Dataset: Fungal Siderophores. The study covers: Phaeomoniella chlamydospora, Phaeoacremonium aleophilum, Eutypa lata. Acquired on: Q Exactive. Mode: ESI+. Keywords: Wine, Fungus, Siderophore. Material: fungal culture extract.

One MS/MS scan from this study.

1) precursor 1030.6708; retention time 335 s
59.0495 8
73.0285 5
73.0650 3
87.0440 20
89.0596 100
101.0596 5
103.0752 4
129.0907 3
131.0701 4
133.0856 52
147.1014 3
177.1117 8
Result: By mass alone: 89.0596 C4H9O2+, 87.0440 C4H7O2+, 59.0495 C3H7O+.
